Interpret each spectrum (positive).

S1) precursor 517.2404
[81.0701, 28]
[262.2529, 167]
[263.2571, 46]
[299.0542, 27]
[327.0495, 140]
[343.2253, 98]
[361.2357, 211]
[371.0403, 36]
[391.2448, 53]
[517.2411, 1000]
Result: Likely formula C26H38O9 ([M+Na]+, ion C26H38NaO9+). Eluted at 11.7 min.

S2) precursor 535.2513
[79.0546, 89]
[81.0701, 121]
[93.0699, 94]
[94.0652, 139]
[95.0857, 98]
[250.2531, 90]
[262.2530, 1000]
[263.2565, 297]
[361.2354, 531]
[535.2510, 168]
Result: Likely formula C26H40O10 ([M+Na]+, ion C26H40NaO10+). Much of the strong signal is not assigned to this ion. Eluted at 11.8 min.

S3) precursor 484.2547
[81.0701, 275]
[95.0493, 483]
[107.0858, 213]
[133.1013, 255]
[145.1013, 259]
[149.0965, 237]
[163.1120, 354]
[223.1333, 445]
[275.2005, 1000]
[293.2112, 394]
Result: Likely formula C24H34O9 ([M+NH4]+, ion C24H38NO9+). Estimated probability 0.78. Eluted at 12.6 min.
Peak assignments: m/z 81.0701 C6H9+ | m/z 95.0493 C6H7O+ | m/z 107.0858 C8H11+ | m/z 133.1013 C10H13+ | m/z 145.1013 C11H13+ | m/z 149.0965 C10H13O+ | m/z 163.1120 C11H15O+ | m/z 223.1333 C13H19O3+ | m/z 275.2005 C18H27O2+ | m/z 293.2112 C18H29O3+ (C6H9NO6 lost)

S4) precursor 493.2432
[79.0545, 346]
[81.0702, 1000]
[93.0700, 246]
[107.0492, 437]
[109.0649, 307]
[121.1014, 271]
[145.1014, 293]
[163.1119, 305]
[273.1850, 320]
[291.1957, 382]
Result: Tentative composition C26H37O9+. Estimated probability 0.79. Eluted at 13.2 min.
Peak assignments: m/z 79.0545 C6H7+ | m/z 81.0702 C6H9+ | m/z 93.0700 C7H9+ | m/z 107.0492 C7H7O+ | m/z 109.0649 C7H9O+ | m/z 121.1014 C9H13+ | m/z 145.1014 C11H13+ | m/z 163.1119 C11H15O+ | m/z 273.1850 C18H25O2+ | m/z 291.1957 C18H27O3+

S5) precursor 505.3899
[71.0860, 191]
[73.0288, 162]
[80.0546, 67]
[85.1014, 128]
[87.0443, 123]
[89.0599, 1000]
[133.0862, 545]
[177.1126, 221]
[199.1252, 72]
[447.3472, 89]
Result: Fragments with one fitting formula: 89.0599 C4H9O2+, 87.0443 C4H7O2+, 85.1014 C6H13+, 73.0288 C3H5O2+, 71.0860 C5H11+. Often a marker: 89.0599 (polyethylene glycol unit); isomers are possible. No formula scored well. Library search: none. Eluted at 13.3 min.

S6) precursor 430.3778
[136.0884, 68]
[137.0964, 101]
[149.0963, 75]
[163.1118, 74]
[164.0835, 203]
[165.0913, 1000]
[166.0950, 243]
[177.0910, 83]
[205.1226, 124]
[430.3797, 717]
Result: Likely formula C29H48O2 ([M+H]+, ion C29H49O2+). The selected precursor is its M+1 isotope peak. Estimated probability 0.76. Eluted at 14.2 min.

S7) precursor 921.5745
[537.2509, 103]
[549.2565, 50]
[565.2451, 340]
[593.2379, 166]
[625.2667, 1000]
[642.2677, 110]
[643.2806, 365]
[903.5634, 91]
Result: Tentative composition C55H77N4O8+. Estimated probability 0.57. Eluted at 14.4 min.
Peak assignments: m/z 565.2451 C33H33N4O5+ | m/z 593.2379 C34H33N4O6+ | m/z 625.2667 C35H37N4O7+ | m/z 642.2677 C35H38N4O8+• | m/z 643.2806 C35H39N4O8+ | m/z 903.5634 C55H75N4O7+ (H2O lost)

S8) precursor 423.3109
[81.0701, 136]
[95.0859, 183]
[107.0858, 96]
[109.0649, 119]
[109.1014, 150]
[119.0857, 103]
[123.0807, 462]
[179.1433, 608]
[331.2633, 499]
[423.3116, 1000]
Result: Likely formula C25H42O5 ([M+H]+, ion C25H43O5+). Estimated probability 0.84. Eluted at 14.4 min.
Peak assignments: m/z 81.0701 C6H9+ | m/z 95.0859 C7H11+ | m/z 107.0858 C8H11+ | m/z 109.0649 C7H9O+ | m/z 109.1014 C8H13+ | m/z 119.0857 C9H11+ | m/z 123.0807 C8H11O+ | m/z 179.1433 C12H19O+ | m/z 331.2633 C22H35O2+ (C3H8O3 lost) | m/z 423.3116 precursor
Possible structures for C25H42O5 [M+H]+ (probability): CCCCCc1oc(C=CCCCCCCCCC(=O)OCC(O)CO)c(C)c1C (in silico) (0.16) | none of these (0.84)

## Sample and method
Species named by the depositors: Solanum lycopersicum
Acquired on: Q Exactive
Extract: methanol-water (1:1)
Material: soil
Method: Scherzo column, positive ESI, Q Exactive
Project: Tomato Endophyte Positive Mode
Repository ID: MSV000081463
